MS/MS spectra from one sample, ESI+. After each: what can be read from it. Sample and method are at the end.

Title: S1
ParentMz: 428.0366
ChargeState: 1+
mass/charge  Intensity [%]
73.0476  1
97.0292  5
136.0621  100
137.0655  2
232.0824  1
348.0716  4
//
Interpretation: Tentatively Adenosine 5'-diphosphate, Nc1ncnc2c1ncn2C1OC(COP(=O)(O)OP(=O)(O)O)C(O)C1O (C10H15N5O10P2, [M+H]+).
Possible structures for C10H15N5O10P2 [M+H]+ (probability): Adenosine 5'-diphosphate, Nc1ncnc2c1ncn2C1OC(COP(=O)(O)OP(=O)(O)O)C(O)C1O 69% | Adenosine 3',5'-diphosphate, Nc1ncnc2c1ncn2C1OC(COP(=O)(O)O)C(OP(=O)(O)O)C1O 5% | not listed 26%
Peak assignments: 97.0292: C5H5O2+ | 136.0621: C5H6N5+

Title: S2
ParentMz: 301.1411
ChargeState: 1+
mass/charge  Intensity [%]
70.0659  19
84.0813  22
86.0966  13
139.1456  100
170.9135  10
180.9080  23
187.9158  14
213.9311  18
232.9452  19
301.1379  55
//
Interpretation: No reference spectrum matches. No confident formula. By mass alone: 86.0966 C5H12N+, 84.0813 C5H10N+, 70.0659 C4H8N+.

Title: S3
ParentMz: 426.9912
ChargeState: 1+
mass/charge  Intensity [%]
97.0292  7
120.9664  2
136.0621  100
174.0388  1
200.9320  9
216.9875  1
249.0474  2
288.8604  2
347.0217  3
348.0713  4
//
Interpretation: Tentatively Uridine 5'-diphosphate, O=c1ccn(C2OC(COP(=O)(O)OP(=O)(O)O)C(O)C2O)c(=O)[nH]1 (C9H14N2O12P2, [M+Na]+). Class: Pyrimidine nucleotides.
Possible structures for C9H14N2O12P2 [M+Na]+ (probability): Uridine 5'-diphosphate, O=c1ccn(C2OC(COP(=O)(O)OP(=O)(O)O)C(O)C2O)c(=O)[nH]1 59% | not listed 41%
Peak assignments: 97.0292: C5H5O2+

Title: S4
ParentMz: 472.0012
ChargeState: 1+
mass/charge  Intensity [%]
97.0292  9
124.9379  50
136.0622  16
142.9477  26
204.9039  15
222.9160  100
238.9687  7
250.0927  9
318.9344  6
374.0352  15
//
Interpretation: Likely inorganic or metal-containing ion.

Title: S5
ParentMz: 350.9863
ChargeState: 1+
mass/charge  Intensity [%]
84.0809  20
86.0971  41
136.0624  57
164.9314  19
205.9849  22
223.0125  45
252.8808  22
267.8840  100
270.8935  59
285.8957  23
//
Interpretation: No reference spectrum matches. No confident formula. By mass alone: 136.0624 C5H6N5+, 86.0971 C5H12N+, 84.0809 C5H10N+.

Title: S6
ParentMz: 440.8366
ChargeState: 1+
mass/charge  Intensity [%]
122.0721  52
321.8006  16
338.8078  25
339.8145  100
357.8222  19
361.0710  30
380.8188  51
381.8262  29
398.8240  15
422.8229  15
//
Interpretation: Likely inorganic or metal-containing ion.

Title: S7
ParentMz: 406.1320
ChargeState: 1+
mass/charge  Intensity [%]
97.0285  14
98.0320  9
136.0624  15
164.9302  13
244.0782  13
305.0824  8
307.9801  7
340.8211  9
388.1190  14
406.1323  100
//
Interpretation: Ion C14H25NNaO11+, likely [M+Na]+ of C14H25NO11; structure open.

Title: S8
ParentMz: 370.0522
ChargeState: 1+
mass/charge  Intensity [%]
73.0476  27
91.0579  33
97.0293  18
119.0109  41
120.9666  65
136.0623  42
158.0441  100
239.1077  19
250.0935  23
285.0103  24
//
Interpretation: Tentatively adenosine 5'-monophosphate, Nc1ncnc2c1ncn2C1OC(COP(=O)(O)O)C(O)C1O (C10H14N5O7P, [M+Na]+). Class: Purine nucleotides.
Possible structures for C10H14N5O7P [M+Na]+ (probability): adenosine 5'-monophosphate, Nc1ncnc2c1ncn2C1OC(COP(=O)(O)O)C(O)C1O 55% | 3'-AMP, Nc1ncnc2c1ncn2C1OC(CO)C(OP(=O)(O)O)C1O 4% | N=c1ncn(C2OC(COP(=O)(O)O)C(O)C2O)c2nc[nH]c12 4% | 9-(5-O-phosphono-ribofuranosyl)-9H-purin-2-amine, Nc1ncc2ncn(C3OC(COP(=O)(O)O)C(O)C3O)c2n1 3% | not listed 34%
Peak assignments: 97.0293: C5H5O2+ | 119.0109: C5H4NaO2+ | 136.0623: C5H6N5+ | 158.0441: C5H5N5Na+

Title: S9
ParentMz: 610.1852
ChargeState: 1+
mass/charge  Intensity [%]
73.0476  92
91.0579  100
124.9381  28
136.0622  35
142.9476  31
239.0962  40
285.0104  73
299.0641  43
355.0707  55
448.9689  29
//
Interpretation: Likely siloxane background ion.

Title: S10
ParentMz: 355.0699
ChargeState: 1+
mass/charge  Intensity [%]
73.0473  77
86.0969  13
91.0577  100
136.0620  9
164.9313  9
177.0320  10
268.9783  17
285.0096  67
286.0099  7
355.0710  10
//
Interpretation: Likely siloxane background ion.

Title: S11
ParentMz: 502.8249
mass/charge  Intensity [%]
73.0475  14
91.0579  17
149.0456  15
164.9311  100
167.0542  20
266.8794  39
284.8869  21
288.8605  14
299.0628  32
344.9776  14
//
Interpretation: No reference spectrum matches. No confident formula.

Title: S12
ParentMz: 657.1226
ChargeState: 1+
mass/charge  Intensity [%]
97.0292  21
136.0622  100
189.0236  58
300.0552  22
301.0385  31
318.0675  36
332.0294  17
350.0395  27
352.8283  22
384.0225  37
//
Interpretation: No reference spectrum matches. No confident formula. By mass alone: 136.0622 C5H6N5+, 97.0292 C5H5O2+.

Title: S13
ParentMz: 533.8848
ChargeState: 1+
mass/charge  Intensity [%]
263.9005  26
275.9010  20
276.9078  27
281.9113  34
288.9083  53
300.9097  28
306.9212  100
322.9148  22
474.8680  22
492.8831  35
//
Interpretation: Likely inorganic or metal-containing ion.

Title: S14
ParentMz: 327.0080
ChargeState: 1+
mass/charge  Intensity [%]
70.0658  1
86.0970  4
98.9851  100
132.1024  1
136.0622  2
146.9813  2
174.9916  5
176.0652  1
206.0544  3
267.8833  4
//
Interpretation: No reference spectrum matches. Tentative formulas, best first: C7H16KN2O6S2+, score 0.09.

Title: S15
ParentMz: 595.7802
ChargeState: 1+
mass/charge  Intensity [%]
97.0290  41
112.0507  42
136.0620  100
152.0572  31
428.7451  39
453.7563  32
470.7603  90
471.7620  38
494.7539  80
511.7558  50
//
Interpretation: Likely inorganic or metal-containing ion.

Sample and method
Source given for the study: Rattus norvegicus
Instrument: Thermo Q Exactive HF-X Orbitrap
Method: positive ion mode, reversed phase HSS T3
This injection: chromatography: Reversed phase; ACQUITY UPLC HSS T3 (100 x 2.1mm,1.8um); material: Rat H9C2 cell line
Dataset: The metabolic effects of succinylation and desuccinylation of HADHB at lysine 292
